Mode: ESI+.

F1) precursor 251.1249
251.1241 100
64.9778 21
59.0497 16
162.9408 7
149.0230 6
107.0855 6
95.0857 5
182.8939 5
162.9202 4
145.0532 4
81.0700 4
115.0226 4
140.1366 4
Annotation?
The ion is C12H20NaO4+. A better scan would help confirm this. Eluted at 1458 s.

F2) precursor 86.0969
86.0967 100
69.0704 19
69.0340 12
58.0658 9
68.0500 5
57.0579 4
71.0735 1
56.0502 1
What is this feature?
Neutral losses: NH3 to 69.0704, C2H4 to 58.0658. Formula: undetermined. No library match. Eluted at 1456 s.

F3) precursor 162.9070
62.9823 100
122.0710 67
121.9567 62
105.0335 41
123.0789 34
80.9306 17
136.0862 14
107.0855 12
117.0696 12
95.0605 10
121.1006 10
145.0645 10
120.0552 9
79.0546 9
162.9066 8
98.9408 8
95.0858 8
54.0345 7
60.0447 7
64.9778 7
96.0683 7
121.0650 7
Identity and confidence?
Formula: undetermined. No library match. Eluted at 1456 s.

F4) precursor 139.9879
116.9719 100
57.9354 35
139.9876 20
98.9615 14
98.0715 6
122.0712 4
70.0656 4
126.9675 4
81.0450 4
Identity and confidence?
Reads as inorganic or metal-containing ion. Eluted at 1460 s.

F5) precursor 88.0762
88.0760 100 C4H10NO+ (precursor)
70.0656 30 C4H8N+ loss of H2O
58.0657 9 C3H8N+ loss of CH2O
60.0815 4 C3H10N+ loss of CO
71.0496 3 C4H7O+ loss of NH3
60.0450 2 C2H6NO+ loss of C2H4
53.0392 2 C4H5+ loss of H2O + NH3
71.0860 2
71.0609 1
Identity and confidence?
Ion C4H10NO+, likely [M+H]+ of C4H9NO; structure open. Eluted at 1457 s.
Ranked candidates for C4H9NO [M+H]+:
  2-methylazetidin-2-ol, CC1(O)CCN1: 0.07
  3-aminobut-3-en-2-ol, C=C(N)C(C)O: 0.05
  1-imino-2-methylpropan-2-ol, CC(C)(O)C=N: 0.03
  not listed: 0.85

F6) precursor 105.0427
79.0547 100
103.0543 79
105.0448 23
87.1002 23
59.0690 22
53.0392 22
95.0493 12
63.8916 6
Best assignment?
Formula: undetermined. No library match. Eluted at 1458 s.

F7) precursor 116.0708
70.0656 100 C4H8N+ loss of CH2O2
74.0969 28
116.0706 21 C5H10NO2+ (precursor)
74.9380 14
92.9484 6
98.0714 4
What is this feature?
Likely Proline, O=C(O)C1CCCN1 or a close isomer (C5H9NO2, [M+H]+). Eluted at 1457 s.
Ranked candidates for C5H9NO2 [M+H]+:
  Proline, O=C(O)C1CCCN1: 0.40
  2-(prop-1-enylamino)acetic acid, CC=CNCC(=O)O: 0.03
  not listed: 0.57

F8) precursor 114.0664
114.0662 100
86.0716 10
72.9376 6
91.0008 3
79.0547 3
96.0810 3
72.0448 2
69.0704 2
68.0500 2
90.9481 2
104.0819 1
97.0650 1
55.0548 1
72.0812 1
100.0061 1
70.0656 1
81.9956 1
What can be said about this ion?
[M+H]+ of C4H7N3O; a weak lead is Creatinine, CN1CC(=O)NC1=N or something close to it. Eluted at 1457 s.

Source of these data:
Acquired on: Q Exactive Plus
Method: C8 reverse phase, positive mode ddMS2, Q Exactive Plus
Run type: blank
Study: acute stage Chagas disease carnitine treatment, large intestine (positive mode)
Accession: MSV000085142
